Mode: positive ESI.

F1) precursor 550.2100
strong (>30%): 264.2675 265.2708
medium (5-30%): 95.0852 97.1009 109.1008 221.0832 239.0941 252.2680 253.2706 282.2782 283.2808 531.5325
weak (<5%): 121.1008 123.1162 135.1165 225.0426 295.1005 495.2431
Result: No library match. No formula scored well. Low-mass fragments fit 109.1008 C8H13+, 97.1009 C7H13+, 95.0852 C7H11+. tR 3585 s.

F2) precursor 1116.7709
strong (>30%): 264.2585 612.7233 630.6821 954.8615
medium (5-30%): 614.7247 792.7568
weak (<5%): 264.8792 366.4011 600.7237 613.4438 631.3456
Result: Best ion formula, uncertain: C60H110NO17+. This scan alone may not settle the call. Much of the strong signal is not assigned to this ion. tR 3603 s.

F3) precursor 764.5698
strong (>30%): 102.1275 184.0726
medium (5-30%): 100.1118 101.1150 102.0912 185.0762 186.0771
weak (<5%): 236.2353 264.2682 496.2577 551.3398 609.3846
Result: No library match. No formula scored well. Low-mass fragments fit 102.1275 C6H16N+, 100.1118 C6H14N+. tR 3606 s.

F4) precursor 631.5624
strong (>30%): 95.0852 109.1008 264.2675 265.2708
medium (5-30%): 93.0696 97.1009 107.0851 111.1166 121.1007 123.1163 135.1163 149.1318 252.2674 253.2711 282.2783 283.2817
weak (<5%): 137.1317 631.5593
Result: The ion is C41H75O4+. This scan alone may not settle the call. Much of the strong signal is not assigned to this ion. tR 3607 s.

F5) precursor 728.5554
strong (>30%): 364.2776 390.3027 392.3101
medium (5-30%): 337.3154 339.3054 [C25H39+] 365.3269 390.9548 710.6469
weak (<5%): 587.6375
Result: C41H79NO7P+; most likely C41H78NO7P as [M+H]+. No structure assigned. Likely class: Glycerophospholipids. This scan alone may not settle the call. tR 3609 s.

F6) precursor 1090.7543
strong (>30%): 264.2678 [C18H34N+]
medium (5-30%): 252.2678 [C17H34N+] 282.2783 [C18H36NO+] 586.5903 588.6062 604.6008 [C40H78NO2+]
weak (<5%): 97.0282 265.2713 340.3564 574.5907
Result: [M+H-H2O]+ of C58H109NO18; a weak lead is CCCCCCCCCCCCCC=CC(O)C(COC1OC(COC2OC(CO)C(OC3OC(CO)C(O)C(O)C3O)C(O)C2O)C(O)C(O)C1O)NC(=O)CCCCCCCCCCCCCCCCCCCCC or something close to it. Likely class: Sphingolipids. tR 3609 s.
Chance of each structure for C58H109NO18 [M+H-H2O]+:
CCCCCCCCCCCCCC=CC(O)C(COC1OC(CO)C(OC2OC(CO)C(OC3OC(CO)C(O)C(O)C3O)C(O)C2O)C(O)C1O)NC(=O)CCCCCCCCCCCCCCCCCCCCC, p=5%
CCCCCCCCCCCCCC=CC(O)C(COC1OC(COC2OC(CO)C(OC3OC(CO)C(O)C(O)C3O)C(O)C2O)C(O)C(O)C1O)NC(=O)CCCCCCCCCCCCCCCCCCCCC, p=5%
not listed, p=90%

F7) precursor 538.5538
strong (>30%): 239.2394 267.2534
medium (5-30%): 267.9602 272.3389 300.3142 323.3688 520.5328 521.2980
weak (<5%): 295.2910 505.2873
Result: The ion is C35H72NO2+. This scan alone may not settle the call. Much of the strong signal is not assigned to this ion. tR 3610 s.

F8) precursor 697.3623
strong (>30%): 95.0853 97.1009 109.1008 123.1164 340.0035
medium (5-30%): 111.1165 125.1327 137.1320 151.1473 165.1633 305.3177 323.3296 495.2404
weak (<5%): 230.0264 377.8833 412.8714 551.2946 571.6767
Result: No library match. No formula scored well. Low-mass fragments fit 165.1633 C12H21+, 151.1473 C11H19+, 137.1320 C10H17+, 125.1327 C9H17+, 123.1164 C9H15+, 111.1165 C8H15+, 109.1008 C8H13+, 97.1009 C7H13+, 95.0853 C7H11+. tR 3614 s.

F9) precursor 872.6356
strong (>30%): 98.0962 [C6H12N+] 113.1069 138.1271 [C9H16N+] 153.1386 210.1957 309.2793 [C20H37O2+]
medium (5-30%): 106.9082 125.1103 127.1236 184.0731 [C5H15NO4P+] 206.9493 315.2440 497.9346 563.6033 590.9809 674.1900 792.3907 853.1572
Result: Tentatively the lipid PS 42:2 (C48H90NO10P, [M+H]+). This scan alone may not settle the call. tR 3618 s.

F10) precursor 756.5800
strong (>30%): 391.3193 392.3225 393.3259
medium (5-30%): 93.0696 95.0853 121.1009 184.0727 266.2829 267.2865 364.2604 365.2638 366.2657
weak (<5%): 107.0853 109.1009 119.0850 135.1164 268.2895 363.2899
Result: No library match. No formula scored well. Low-mass fragments fit 121.1009 C9H13+, 95.0853 C7H11+, 93.0696 C7H9+. tR 3623 s.

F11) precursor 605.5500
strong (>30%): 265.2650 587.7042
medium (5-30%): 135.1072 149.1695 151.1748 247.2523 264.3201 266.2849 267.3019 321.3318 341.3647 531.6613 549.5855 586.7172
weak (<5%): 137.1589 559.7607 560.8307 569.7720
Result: The ion is C39H73O4+. This scan alone may not settle the call. tR 3627 s.

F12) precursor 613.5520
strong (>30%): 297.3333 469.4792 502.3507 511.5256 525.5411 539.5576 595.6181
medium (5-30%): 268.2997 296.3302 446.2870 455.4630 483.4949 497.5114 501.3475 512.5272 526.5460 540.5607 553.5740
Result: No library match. No formula scored well. tR 3627 s.

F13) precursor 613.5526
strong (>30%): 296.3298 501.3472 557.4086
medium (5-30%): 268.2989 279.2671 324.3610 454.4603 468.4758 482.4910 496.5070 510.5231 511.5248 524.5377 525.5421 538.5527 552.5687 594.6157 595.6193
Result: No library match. No formula scored well. tR 3629 s.

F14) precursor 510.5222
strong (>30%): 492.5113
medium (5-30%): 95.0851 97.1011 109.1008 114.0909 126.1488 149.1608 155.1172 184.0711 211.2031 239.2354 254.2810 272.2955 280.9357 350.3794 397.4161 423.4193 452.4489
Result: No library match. Candidate ion formulas, none certain: C33H68NO2+, score 0.94. The first would be C33H67NO2 as [M+H]+. Under C33H68NO2+: fragments: 492.5113 C33H66NO+, 423.4193 C28H55O2+, 350.3794 C24H48N+, 272.2955 C17H38NO+, 239.2354 C16H31O+, 114.0909 C6H12NO+, 109.1008 C8H13+, 97.1011 C7H13+, 95.0851 C7H11+. Mass differences fit H2O to 492.5113. tR 3631 s.

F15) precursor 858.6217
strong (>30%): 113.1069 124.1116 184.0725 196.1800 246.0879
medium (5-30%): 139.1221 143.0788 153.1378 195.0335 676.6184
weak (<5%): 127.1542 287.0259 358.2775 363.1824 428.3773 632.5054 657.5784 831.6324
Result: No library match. No formula scored well. Low-mass fragments fit 153.1378 C9H17N2+, 139.1221 C8H15N2+, 124.1116 C8H14N+, 113.1069 C6H13N2+. tR 3632 s.

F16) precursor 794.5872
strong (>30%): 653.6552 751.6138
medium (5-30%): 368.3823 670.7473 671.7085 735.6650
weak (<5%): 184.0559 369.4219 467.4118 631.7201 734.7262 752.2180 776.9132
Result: Best ion formula, uncertain: C42H85NO10P+. tR 3637 s.

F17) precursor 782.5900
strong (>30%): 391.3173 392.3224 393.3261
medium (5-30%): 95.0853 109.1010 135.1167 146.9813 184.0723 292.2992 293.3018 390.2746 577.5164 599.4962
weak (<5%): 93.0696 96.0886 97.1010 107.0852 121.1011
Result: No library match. No formula scored well. Low-mass fragments fit 135.1167 C10H15+, 109.1010 C8H13+, 95.0853 C7H11+. tR 3644 s.

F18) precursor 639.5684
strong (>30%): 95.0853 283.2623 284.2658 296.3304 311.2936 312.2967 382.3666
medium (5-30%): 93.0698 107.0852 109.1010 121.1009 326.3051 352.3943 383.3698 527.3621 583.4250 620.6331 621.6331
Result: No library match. No formula scored well. Low-mass fragments fit 121.1009 C9H13+, 109.1010 C8H13+, 107.0852 C8H11+, 95.0853 C7H11+, 93.0698 C7H9+. tR 3645 s.

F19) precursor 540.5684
strong (>30%): 540.5699 [precursor]
medium (5-30%): 268.2989 [C18H38N+] 296.3300 [C20H42N+]
weak (<5%): 95.0852 [C7H11+] 97.1009 [C7H13+] 239.2361 [C16H31O+] 240.2396 241.2413 267.2673 [C18H35O+] 269.2746 270.2781 [C17H36NO+] 272.2938 [C17H38NO+] 284.2941 [C18H38NO+] 298.3092 [C19H40NO+] 300.3249 [C19H42NO+] 312.3255 [C20H42NO+] 504.5495 [C35H70N+ (loss of 2 H2O)] 522.5620 [C35H72NO+ (loss of H2O)]
Result: C35H74NO2+; most likely C35H73NO2 as [M+H]+. No structure assigned. tR 3649 s.

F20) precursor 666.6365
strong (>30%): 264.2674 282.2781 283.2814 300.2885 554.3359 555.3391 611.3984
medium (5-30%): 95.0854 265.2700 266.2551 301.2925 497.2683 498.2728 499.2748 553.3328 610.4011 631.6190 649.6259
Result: The ion is C42H84NO4+. Much of the strong signal is not assigned to this ion. tR 3655 s.

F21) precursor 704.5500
strong (>30%): 313.2728 [C19H37O3+]
medium (5-30%): 184.0728 [C5H15NO4P+] 257.2469 [C16H33O2+] 294.3146 [C20H40N+] 340.2918 341.3037 [C21H41O3+] 392.2915 [C20H43NO4P+]
weak (<5%): 95.0854 109.1010 123.1165 239.2363 339.2887 468.5125
Result: Best ion formula, uncertain: C39H79NO7P+. This scan alone may not settle the call. tR 3664 s.

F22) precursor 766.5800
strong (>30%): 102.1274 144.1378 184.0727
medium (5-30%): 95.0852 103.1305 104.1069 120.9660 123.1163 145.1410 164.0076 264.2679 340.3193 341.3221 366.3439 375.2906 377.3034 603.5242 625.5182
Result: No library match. No formula scored well. Low-mass fragments fit 123.1163 C9H15+, 104.1069 C5H14NO+, 102.1274 C6H16N+, 95.0852 C7H11+. tR 3665 s.

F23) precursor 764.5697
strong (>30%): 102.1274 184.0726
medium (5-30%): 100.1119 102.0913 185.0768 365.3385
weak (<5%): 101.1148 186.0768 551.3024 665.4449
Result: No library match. No formula scored well. Low-mass fragments fit 102.1274 C6H16N+, 100.1119 C6H14N+. tR 3666 s.

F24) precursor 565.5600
strong (>30%): 281.2942 [C18H37N2+] 282.2783 [C18H36NO+] 299.3046 [C18H39N2O+] 309.3254 [C20H41N2+] 310.3095 [C20H40NO+] 327.3360 [C20H43N2O+] 565.5650 [precursor]
weak (<5%): 265.2517 [C18H33O+] 267.2674 [C18H35O+] 547.5544 [C36H71N2O+ (loss of H2O)]
Result: [M+H]+ of C36H72N2O2; probably N-[2-(hexadecanoylamino)ethyl]octadecanamide, CCCCCCCCCCCCCCCCCC(=O)NCCNC(=O)CCCCCCCCCCCCCCC or a near isomer. tR 3668 s.
Chance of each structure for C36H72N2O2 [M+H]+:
N-[2-(hexadecanoylamino)ethyl]octadecanamide, CCCCCCCCCCCCCCCCCC(=O)NCCNC(=O)CCCCCCCCCCCCCCC, p=72%
not listed, p=28%

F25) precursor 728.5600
strong (>30%): 339.2882 [C21H39O3+]
medium (5-30%): 337.2726 [C21H37O3+] 365.3035 [C23H41O3+] 390.2751 [C20H41NO4P+]
weak (<5%): 292.2987 364.2601
Result: Best ion formula, uncertain: C41H79NO7P+. Likely class: Glycerophospholipids. tR 3670 s.

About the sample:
Source: Homo sapiens
Mass spectrometer: LTQ Orbitrap Velos
Time: 36 h
Treatment: mock infection
Method: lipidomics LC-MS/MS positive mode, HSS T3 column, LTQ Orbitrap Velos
Material: primary human airway epithelial cells
Title: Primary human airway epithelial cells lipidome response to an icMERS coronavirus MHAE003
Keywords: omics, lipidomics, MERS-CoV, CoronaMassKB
